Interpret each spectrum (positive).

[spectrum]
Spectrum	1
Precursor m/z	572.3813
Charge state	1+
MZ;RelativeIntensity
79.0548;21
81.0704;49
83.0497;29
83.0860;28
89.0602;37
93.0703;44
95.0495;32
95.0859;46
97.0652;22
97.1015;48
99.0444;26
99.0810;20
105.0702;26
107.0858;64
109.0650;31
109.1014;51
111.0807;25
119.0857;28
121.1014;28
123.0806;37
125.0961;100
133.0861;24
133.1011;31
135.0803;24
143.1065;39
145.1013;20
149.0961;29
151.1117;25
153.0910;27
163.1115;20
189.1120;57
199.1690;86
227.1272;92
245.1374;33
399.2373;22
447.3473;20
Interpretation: Ion formula probably C30H54NO9+. The call may need more than this one scan. Observed at 4.9 min.
Annotated peaks: 79.0548 C6H7+; 81.0704 C6H9+; 83.0497 C5H7O+; 83.0860 C6H11+; 89.0602 C4H9O2+; 93.0703 C7H9+; 95.0495 C6H7O+; 95.0859 C7H11+; 97.0652 C6H9O+; 97.1015 C7H13+; 99.0444 C5H7O2+; 99.0810 C6H11O+; 105.0702 C8H9+; 107.0858 C8H11+; 109.0650 C7H9O+; 109.1014 C8H13+; 111.0807 C7H11O+; 119.0857 C9H11+; 143.1065 C8H15O2+; 145.1013 C11H13+; 151.1117 C10H15O+; 153.0910 C9H13O2+; 163.1115 C11H15O+; 189.1120 C9H17O4+; 199.1690 C12H23O2+; 227.1272 C12H19O4+; 399.2373 C21H35O7+; 447.3473 C28H47O4+

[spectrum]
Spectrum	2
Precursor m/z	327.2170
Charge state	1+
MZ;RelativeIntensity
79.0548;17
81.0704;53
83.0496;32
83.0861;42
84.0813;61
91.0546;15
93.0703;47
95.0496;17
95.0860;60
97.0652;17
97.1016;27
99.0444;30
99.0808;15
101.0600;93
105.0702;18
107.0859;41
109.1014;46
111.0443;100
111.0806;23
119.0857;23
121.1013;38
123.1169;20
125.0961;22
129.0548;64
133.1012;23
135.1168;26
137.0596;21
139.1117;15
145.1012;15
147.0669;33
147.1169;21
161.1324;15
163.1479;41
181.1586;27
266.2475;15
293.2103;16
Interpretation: Neutral losses: C6H10O4 to 181.1586. By mass alone: 163.1479 C12H19+, 161.1324 C12H17+, 147.1169 C11H15+, 147.0669 C7H7N4+, 139.1117 C9H15O+, 135.1168 C10H15+, 129.0548 C6H9O3+, 123.1169 C9H15+, 119.0857 C9H11+, 111.0806 C7H11O+, 111.0443 C6H7O2+, 109.1014 C8H13+, 107.0859 C8H11+, 105.0702 C8H9+, 101.0600 C5H9O2+, 99.0808 C6H11O+, 99.0444 C5H7O2+, 97.1016 C7H13+, 97.0652 C6H9O+, 95.0860 C7H11+, 95.0496 C6H7O+, 93.0703 C7H9+, 91.0546 C7H7+, 84.0813 C5H10N+, 83.0861 C6H11+, 83.0496 C5H7O+, 81.0704 C6H9+, 79.0548 C6H7+. Often a marker: 91.0546 (benzyl or tropylium), 84.0813 (lysine or pipecolate immonium); isomers are possible. No confident formula. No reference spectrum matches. Observed at 4.9 min.

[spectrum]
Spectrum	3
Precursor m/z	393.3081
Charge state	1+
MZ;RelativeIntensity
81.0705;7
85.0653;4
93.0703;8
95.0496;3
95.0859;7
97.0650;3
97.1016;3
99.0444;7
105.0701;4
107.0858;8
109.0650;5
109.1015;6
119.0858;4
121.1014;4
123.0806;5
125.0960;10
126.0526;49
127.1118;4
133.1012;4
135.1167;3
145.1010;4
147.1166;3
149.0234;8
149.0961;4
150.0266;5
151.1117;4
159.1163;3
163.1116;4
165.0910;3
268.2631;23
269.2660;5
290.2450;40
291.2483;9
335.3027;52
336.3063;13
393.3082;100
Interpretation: [M+Na]+ of C21H42N2O3; a weak lead is Myristamidopropyl betaine, CCCCCCCCCCCCCC(=O)NCCC[N+](C)(C)CC(=O)[O-] or something close to it. A better scan would help confirm this. Observed at 4.9 min.
Annotated peaks: 81.0705 C6H9+; 85.0653 C5H9O+; 93.0703 C7H9+; 95.0496 C6H7O+; 95.0859 C7H11+; 97.0650 C6H9O+; 97.1016 C7H13+; 99.0444 C5H7O2+; 105.0701 C8H9+; 107.0858 C8H11+; 109.0650 C7H9O+; 109.1015 C8H13+; 119.0858 C9H11+; 126.0526 C4H9NNaO2+; 127.1118 C8H15O+; 135.1167 C10H15+; 145.1010 C11H13+; 147.1166 C11H15+; 151.1117 C10H15O+; 159.1163 C12H15+; 163.1116 C11H15O+; 165.0910 C10H13O2+; 268.2631 C17H34NO+; 290.2450 C17H33NNaO+; 335.3027 C19H40N2NaO+; 393.3082 C21H42N2NaO3+ precursor
Chance of each structure for C21H42N2O3 [M+Na]+: Myristamidopropyl betaine, CCCCCCCCCCCCCC(=O)NCCC[N+](C)(C)CC(=O)[O-] 0.61; none of these 0.39

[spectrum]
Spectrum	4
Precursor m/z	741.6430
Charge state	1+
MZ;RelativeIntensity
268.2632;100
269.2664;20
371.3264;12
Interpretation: Ion formula probably C42H85N4O6+. Observed at 4.9 min.
Annotated peaks: 268.2632 C17H34NO+; 371.3264 C21H43N2O3+
Chance of each structure for C21H42N2O3 [2M+H]+: Myristamidopropyl betaine, CCCCCCCCCCCCCC(=O)NCCC[N+](C)(C)CC(=O)[O-] 0.30; none of these 0.70

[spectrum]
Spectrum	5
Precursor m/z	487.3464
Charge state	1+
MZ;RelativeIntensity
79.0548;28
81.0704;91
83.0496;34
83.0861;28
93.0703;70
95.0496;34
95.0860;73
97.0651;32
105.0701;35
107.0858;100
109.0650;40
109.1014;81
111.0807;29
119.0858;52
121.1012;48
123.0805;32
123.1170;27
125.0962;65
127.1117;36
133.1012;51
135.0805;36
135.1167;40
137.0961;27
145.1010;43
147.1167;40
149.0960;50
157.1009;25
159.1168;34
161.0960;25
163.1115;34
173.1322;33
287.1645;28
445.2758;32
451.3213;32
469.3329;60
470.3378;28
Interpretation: By mass alone: 173.1322 C13H17+, 159.1168 C12H15+, 157.1009 C12H13+, 147.1167 C11H15+, 145.1010 C11H13+, 137.0961 C9H13O+, 135.1167 C10H15+, 127.1117 C8H15O+, 123.1170 C9H15+, 119.0858 C9H11+, 111.0807 C7H11O+, 109.1014 C8H13+, 109.0650 C7H9O+, 107.0858 C8H11+, 105.0701 C8H9+, 97.0651 C6H9O+, 95.0860 C7H11+, 95.0496 C6H7O+, 93.0703 C7H9+, 83.0861 C6H11+, 83.0496 C5H7O+, 81.0704 C6H9+, 79.0548 C6H7+. Candidate ion formulas, none certain: C27H51O5S+ (score 0.13, explains 95%). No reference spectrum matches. Observed at 4.9 min.

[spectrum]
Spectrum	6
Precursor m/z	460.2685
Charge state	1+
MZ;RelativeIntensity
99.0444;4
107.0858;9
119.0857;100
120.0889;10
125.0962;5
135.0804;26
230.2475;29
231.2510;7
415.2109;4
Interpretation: Ion formula probably C26H38NO6+. A better scan would help confirm this. Observed at 4.9 min.
Annotated peaks: 99.0444 C5H7O2+; 107.0858 C8H11+; 119.0857 C9H11+; 230.2475 C14H32NO+; 415.2109 C24H31O6+

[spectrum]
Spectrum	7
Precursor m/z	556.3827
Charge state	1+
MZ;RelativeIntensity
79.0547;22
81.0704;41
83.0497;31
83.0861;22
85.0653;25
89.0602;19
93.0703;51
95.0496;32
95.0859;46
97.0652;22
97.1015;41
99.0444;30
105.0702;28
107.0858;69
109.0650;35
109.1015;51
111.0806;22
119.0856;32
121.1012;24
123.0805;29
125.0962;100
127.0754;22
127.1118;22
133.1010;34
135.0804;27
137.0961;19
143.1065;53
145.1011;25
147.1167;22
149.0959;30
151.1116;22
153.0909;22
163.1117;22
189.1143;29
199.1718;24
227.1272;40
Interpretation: Ion formula probably C30H54NO8+. This ion alone may not settle the call. Observed at 4.9 min.
Annotated peaks: 79.0547 C6H7+; 81.0704 C6H9+; 83.0497 C5H7O+; 83.0861 C6H11+; 85.0653 C5H9O+; 93.0703 C7H9+; 95.0496 C6H7O+; 95.0859 C7H11+; 97.0652 C6H9O+; 97.1015 C7H13+; 99.0444 C5H7O2+; 105.0702 C8H9+; 107.0858 C8H11+; 109.0650 C7H9O+; 109.1015 C8H13+; 111.0806 C7H11O+; 119.0856 C9H11+; 127.0754 C7H11O2+; 127.1118 C8H15O+; 137.0961 C9H13O+; 143.1065 C8H15O2+; 145.1011 C11H13+; 147.1167 C11H15+; 151.1116 C10H15O+; 153.0909 C9H13O2+; 163.1117 C11H15O+; 189.1143 C12H15NO+•; 227.1272 C12H19O4+

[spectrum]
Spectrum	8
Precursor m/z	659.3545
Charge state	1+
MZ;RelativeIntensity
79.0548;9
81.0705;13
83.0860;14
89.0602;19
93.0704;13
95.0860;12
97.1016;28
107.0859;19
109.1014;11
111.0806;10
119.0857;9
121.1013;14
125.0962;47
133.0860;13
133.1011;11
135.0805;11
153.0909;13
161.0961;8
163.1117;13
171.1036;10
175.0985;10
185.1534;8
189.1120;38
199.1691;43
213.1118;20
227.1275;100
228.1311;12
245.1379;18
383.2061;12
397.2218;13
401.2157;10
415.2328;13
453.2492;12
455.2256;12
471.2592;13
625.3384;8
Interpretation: By mass alone: 163.1117 C11H15O+, 119.0857 C9H11+, 111.0806 C7H11O+, 109.1014 C8H13+, 107.0859 C8H11+, 97.1016 C7H13+, 95.0860 C7H11+, 93.0704 C7H9+, 89.0602 C4H9O2+, 83.0860 C6H11+, 81.0705 C6H9+, 79.0548 C6H7+. Often a marker: 89.0602 (polyethylene glycol unit); isomers are possible. Candidate ion formulas, none certain: C33H56O11P+ (score 0.22, explains 100%); C38H52NaO8+ (score 0.13, explains 96%). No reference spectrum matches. Observed at 4.9 min.

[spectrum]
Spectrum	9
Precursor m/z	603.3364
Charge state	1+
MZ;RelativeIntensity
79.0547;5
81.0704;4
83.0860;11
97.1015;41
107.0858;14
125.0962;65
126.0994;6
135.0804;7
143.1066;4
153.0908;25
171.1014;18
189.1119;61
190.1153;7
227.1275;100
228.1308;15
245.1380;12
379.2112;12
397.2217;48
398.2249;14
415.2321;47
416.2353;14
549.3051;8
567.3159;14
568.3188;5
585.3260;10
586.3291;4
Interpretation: Ion formula probably C30H51O12+. Observed at 4.9 min.
Annotated peaks: 79.0547 C6H7+; 81.0704 C6H9+; 83.0860 C6H11+; 97.1015 C7H13+; 107.0858 C8H11+; 143.1066 C8H15O2+; 153.0908 C9H13O2+; 171.1014 C9H15O3+; 189.1119 C9H17O4+; 227.1275 C12H19O4+; 245.1380 C12H21O5+; 379.2112 C21H31O6+; 397.2217 C21H33O7+; 415.2321 C21H35O8+; 549.3051 C30H45O9+; 567.3159 C30H47O10+; 585.3260 C30H49O11+

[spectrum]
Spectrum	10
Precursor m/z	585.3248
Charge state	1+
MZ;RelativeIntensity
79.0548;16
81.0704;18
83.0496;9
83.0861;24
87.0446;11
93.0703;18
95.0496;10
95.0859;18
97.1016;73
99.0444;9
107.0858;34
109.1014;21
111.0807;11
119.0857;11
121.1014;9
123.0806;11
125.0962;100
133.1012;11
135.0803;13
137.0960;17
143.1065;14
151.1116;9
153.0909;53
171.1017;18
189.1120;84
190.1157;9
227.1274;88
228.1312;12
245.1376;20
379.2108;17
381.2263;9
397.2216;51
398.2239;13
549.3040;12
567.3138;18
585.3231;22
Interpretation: Ion formula probably C30H49O11+. Observed at 4.9 min.
Annotated peaks: 79.0548 C6H7+; 81.0704 C6H9+; 83.0496 C5H7O+; 83.0861 C6H11+; 87.0446 C4H7O2+; 93.0703 C7H9+; 95.0496 C6H7O+; 95.0859 C7H11+; 97.1016 C7H13+; 99.0444 C5H7O2+; 107.0858 C8H11+; 109.1014 C8H13+; 111.0807 C7H11O+; 119.0857 C9H11+; 137.0960 C9H13O+; 143.1065 C8H15O2+; 151.1116 C10H15O+; 153.0909 C9H13O2+; 171.1017 C9H15O3+; 189.1120 C9H17O4+; 227.1274 C12H19O4+; 245.1376 C12H21O5+; 379.2108 C21H31O6+; 381.2263 C21H33O6+; 397.2216 C21H33O7+; 585.3231 C30H49O11+ precursor

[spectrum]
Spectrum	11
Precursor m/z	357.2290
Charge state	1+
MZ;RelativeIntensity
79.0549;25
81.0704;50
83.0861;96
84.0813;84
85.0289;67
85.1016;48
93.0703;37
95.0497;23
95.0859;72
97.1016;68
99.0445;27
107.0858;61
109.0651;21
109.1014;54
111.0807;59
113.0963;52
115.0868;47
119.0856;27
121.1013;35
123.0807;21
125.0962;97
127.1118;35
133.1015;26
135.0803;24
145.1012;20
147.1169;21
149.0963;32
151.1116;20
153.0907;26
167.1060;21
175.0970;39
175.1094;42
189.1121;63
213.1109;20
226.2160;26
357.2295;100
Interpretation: By mass alone: 147.1169 C11H15+, 145.1012 C11H13+, 127.1118 C8H15O+, 119.0856 C9H11+, 115.0868 C5H11N2O+, 113.0963 C7H13O+, 111.0807 C7H11O+, 109.1014 C8H13+, 109.0651 C7H9O+, 107.0858 C8H11+, 99.0445 C5H7O2+, 97.1016 C7H13+, 95.0859 C7H11+, 95.0497 C6H7O+, 93.0703 C7H9+, 85.1016 C6H13+, 85.0289 C4H5O2+, 84.0813 C5H10N+, 83.0861 C6H11+, 81.0704 C6H9+, 79.0549 C6H7+. Often a marker: 84.0813 (lysine or pipecolate immonium); isomers are possible. No confident formula. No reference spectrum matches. Observed at 4.9 min.

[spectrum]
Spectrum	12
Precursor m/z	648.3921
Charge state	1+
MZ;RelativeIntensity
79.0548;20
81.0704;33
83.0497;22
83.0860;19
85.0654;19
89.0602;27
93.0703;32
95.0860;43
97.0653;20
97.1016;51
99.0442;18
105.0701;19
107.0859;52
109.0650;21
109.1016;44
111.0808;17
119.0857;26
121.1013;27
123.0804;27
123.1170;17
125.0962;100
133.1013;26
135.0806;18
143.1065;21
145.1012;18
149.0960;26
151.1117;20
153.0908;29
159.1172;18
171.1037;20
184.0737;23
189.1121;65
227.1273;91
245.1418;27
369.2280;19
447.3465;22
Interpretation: Ion formula probably C32H58NO12+. Observed at 4.9 min.
Annotated peaks: 79.0548 C6H7+; 81.0704 C6H9+; 83.0497 C5H7O+; 83.0860 C6H11+; 85.0654 C5H9O+; 89.0602 C4H9O2+; 93.0703 C7H9+; 95.0860 C7H11+; 97.0653 C6H9O+; 97.1016 C7H13+; 99.0442 C5H7O2+; 105.0701 C8H9+; 107.0859 C8H11+; 109.0650 C7H9O+; 109.1016 C8H13+; 111.0808 C7H11O+; 119.0857 C9H11+; 123.1170 C9H15+; 143.1065 C8H15O2+; 145.1012 C11H13+; 151.1117 C10H15O+; 153.0908 C9H13O2+; 159.1172 C12H15+; 171.1037 C12H13N+•; 184.0737 C9H12O4+•; 189.1121 C9H17O4+; 227.1273 C12H19O4+; 245.1418 C15H19NO2+•; 369.2280 C20H33O6+; 447.3465 C28H47O4+

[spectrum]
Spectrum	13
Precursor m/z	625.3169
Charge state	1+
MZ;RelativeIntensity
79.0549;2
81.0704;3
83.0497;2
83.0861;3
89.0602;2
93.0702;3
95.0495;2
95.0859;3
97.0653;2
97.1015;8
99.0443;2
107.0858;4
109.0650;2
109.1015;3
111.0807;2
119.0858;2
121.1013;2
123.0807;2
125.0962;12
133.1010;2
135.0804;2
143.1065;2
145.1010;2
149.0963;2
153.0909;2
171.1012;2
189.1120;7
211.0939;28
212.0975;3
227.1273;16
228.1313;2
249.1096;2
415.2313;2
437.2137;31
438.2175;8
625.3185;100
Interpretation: Ion formula probably C30H50NaO12+. Observed at 4.9 min.
Annotated peaks: 79.0549 C6H7+; 81.0704 C6H9+; 83.0497 C5H7O+; 83.0861 C6H11+; 89.0602 C4H9O2+; 93.0702 C7H9+; 95.0495 C6H7O+; 95.0859 C7H11+; 97.0653 C6H9O+; 97.1015 C7H13+; 99.0443 C5H7O2+; 107.0858 C8H11+; 109.0650 C7H9O+; 109.1015 C8H13+; 111.0807 C7H11O+; 119.0858 C9H11+; 143.1065 C8H15O2+; 145.1010 C11H13+; 153.0909 C9H13O2+; 171.1012 C9H15O3+; 189.1120 C9H17O4+; 211.0939 C9H16NaO4+; 227.1273 C12H19O4+; 249.1096 C12H18NaO4+; 415.2313 C19H36NaO8+; 437.2137 C21H34NaO8+; 625.3185 C30H50NaO12+ precursor

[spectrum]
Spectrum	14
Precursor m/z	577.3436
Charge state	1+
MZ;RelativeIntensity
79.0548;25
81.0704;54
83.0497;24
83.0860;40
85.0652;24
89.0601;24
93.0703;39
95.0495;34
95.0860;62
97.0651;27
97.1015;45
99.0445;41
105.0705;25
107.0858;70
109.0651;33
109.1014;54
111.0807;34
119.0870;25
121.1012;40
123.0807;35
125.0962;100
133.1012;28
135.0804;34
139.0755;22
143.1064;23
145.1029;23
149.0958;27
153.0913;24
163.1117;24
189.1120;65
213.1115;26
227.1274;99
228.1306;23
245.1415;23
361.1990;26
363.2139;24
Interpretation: By mass alone: 163.1117 C11H15O+, 111.0807 C7H11O+, 109.1014 C8H13+, 109.0651 C7H9O+, 107.0858 C8H11+, 105.0705 C8H9+, 99.0445 C5H7O2+, 97.1015 C7H13+, 97.0651 C6H9O+, 95.0860 C7H11+, 95.0495 C6H7O+, 93.0703 C7H9+, 89.0601 C4H9O2+, 85.0652 C5H9O+, 83.0860 C6H11+, 83.0497 C5H7O+, 81.0704 C6H9+, 79.0548 C6H7+. Often a marker: 89.0601 (polyethylene glycol unit); isomers are possible. Candidate ion formulas, none certain: C36H50O4P+ (score 0.31, explains 100%); C25H53O14+ (score 0.23, explains 100%). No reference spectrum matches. Observed at 4.9 min.

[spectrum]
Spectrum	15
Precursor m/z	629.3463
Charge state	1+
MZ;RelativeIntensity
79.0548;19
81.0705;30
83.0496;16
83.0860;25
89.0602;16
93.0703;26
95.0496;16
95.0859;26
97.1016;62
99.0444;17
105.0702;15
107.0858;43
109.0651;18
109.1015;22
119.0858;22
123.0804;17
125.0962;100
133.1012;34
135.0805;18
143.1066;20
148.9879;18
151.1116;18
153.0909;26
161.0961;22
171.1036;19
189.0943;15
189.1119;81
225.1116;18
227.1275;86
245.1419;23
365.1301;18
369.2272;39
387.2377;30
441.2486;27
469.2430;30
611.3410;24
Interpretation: By mass alone: 143.1066 C8H15O2+, 119.0858 C9H11+, 109.1015 C8H13+, 109.0651 C7H9O+, 107.0858 C8H11+, 105.0702 C8H9+, 99.0444 C5H7O2+, 97.1016 C7H13+, 95.0859 C7H11+, 95.0496 C6H7O+, 93.0703 C7H9+, 89.0602 C4H9O2+, 83.0860 C6H11+, 83.0496 C5H7O+, 81.0705 C6H9+, 79.0548 C6H7+. Often a marker: 89.0602 (polyethylene glycol unit); isomers are possible. No confident formula. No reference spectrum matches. Observed at 4.9 min.

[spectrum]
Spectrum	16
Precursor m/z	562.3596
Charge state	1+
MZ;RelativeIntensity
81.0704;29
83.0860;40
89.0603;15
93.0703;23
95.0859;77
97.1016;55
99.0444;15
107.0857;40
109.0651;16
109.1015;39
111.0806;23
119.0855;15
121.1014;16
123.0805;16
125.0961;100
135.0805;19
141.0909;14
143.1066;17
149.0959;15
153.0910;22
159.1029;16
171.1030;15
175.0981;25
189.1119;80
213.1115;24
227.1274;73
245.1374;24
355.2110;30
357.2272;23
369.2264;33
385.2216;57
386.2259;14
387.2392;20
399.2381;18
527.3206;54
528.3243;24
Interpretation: Ion formula probably C28H52NO10+. Observed at 4.9 min.
Annotated peaks: 81.0704 C6H9+; 83.0860 C6H11+; 89.0603 C4H9O2+; 93.0703 C7H9+; 95.0859 C7H11+; 97.1016 C7H13+; 99.0444 C5H7O2+; 107.0857 C8H11+; 109.0651 C7H9O+; 109.1015 C8H13+; 111.0806 C7H11O+; 119.0855 C9H11+; 141.0909 C8H13O2+; 143.1066 C8H15O2+; 153.0910 C9H13O2+; 189.1119 C9H17O4+; 213.1115 C11H17O4+; 227.1274 C12H19O4+; 355.2110 C19H31O6+; 357.2272 C19H33O6+; 369.2264 C20H33O6+; 385.2216 C20H33O7+; 387.2392 C20H35O7+; 399.2381 C21H35O7+; 527.3206 C28H47O9+

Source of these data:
Source given for the study: environmental samples
MS platform: Q-Exactive
Preparation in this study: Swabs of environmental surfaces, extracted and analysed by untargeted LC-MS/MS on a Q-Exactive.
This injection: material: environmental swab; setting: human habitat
Dataset: MS Human Habitat Group 2
Tags: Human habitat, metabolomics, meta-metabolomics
